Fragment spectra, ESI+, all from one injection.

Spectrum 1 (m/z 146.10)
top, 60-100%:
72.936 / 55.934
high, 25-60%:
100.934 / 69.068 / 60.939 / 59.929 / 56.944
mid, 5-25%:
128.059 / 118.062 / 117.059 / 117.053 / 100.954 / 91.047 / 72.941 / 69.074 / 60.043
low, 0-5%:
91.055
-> Reads as inorganic or metal-containing ion. Elutes at 229 s.

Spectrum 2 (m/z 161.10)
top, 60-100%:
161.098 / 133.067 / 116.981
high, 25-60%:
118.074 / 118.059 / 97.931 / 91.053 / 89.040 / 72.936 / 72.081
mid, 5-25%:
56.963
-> Reads as inorganic or metal-containing ion. A better scan would help confirm this. Elutes at 229 s.

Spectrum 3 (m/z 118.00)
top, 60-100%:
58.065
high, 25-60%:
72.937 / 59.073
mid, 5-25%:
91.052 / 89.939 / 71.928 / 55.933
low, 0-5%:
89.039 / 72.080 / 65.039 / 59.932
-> Reads as inorganic or metal-containing ion. Elutes at 229 s.

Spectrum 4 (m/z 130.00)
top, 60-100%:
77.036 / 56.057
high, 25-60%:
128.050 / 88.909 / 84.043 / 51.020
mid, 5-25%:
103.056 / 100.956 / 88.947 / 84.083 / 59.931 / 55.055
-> Reads as inorganic or metal-containing ion. A better scan would help confirm this. Elutes at 230 s.

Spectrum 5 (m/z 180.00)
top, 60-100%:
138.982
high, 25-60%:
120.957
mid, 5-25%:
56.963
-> Reads as inorganic or metal-containing ion. Elutes at 230 s.

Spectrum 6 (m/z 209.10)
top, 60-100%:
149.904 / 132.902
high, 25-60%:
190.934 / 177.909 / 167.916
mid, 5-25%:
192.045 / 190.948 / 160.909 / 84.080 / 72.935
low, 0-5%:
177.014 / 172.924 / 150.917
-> Reads as inorganic or metal-containing ion. Elutes at 230 s.

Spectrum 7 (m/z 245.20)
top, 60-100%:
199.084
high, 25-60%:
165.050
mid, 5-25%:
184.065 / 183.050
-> Reads as inorganic or metal-containing ion. A better scan would help confirm this. Elutes at 230 s.

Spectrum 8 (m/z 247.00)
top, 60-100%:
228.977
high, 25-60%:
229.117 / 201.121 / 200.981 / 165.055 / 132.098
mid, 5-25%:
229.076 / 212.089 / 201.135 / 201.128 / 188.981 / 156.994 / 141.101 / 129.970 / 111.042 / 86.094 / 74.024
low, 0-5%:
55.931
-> Reads as inorganic or metal-containing ion. A better scan would help confirm this. Elutes at 230 s.

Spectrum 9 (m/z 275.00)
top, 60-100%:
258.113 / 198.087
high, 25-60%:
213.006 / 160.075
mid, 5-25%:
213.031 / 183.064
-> Reads as inorganic or metal-containing ion. A better scan would help confirm this. Elutes at 230 s.

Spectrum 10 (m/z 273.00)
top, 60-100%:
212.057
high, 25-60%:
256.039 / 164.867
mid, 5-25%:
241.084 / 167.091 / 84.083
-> Reads as inorganic or metal-containing ion. A better scan would help confirm this. Elutes at 230 s.

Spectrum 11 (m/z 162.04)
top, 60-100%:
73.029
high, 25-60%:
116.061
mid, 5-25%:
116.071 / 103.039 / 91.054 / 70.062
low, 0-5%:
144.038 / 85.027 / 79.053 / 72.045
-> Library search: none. No confident formula. Low-mass fragments fit 103.039 C4H7O3+, 73.029 C3H5O2+. Elutes at 231 s.

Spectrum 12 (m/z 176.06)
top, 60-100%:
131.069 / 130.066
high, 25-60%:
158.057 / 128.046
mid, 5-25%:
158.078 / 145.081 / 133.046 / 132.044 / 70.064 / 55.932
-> Reads as inorganic or metal-containing ion. A better scan would help confirm this. Elutes at 231 s.

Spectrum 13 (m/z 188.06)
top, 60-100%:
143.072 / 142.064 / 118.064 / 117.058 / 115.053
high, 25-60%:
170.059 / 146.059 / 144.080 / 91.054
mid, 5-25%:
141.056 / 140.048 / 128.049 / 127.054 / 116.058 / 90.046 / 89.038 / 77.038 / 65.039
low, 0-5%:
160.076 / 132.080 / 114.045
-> Reads as inorganic or metal-containing ion. A better scan would help confirm this. Elutes at 231 s.

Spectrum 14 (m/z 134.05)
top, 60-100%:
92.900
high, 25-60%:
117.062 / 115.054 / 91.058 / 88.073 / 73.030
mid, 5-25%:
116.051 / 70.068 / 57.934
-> Reads as inorganic or metal-containing ion. A better scan would help confirm this. Elutes at 231 s.

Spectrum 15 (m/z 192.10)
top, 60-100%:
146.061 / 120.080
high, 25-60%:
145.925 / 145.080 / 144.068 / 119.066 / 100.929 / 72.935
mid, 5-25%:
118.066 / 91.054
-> Reads as inorganic or metal-containing ion. A better scan would help confirm this. Elutes at 231 s.

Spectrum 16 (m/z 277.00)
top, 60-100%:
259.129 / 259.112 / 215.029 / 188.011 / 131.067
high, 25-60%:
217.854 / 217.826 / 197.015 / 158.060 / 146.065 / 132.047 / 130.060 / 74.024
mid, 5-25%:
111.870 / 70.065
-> Reads as inorganic or metal-containing ion. A better scan would help confirm this. Elutes at 232 s.

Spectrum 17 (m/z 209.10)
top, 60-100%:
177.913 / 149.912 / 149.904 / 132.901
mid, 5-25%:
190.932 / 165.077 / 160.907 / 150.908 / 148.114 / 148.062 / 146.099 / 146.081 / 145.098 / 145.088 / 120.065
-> Reads as inorganic or metal-containing ion. Elutes at 233 s.

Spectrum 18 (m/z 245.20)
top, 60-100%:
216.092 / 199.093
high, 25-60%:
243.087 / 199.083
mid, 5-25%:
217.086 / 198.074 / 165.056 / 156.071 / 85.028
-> Reads as inorganic or metal-containing ion. A better scan would help confirm this. Elutes at 233 s.

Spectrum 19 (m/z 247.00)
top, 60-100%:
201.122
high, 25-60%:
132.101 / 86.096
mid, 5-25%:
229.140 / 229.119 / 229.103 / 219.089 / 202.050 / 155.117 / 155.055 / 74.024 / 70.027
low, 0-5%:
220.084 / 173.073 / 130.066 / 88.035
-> Reads as inorganic or metal-containing ion. A better scan would help confirm this. Elutes at 233 s.

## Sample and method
Organism: Mus musculus
Instrument: ABI Sciex 5600 TripleTOF
Sample: material: serum; genotype: Ahr knockout (Ahr-/-); treatment: none (chow diet); chromatography: Reversed phase; ACQUITY UPLC BEH C18 (100 x 2.1mm,1.7um)
Data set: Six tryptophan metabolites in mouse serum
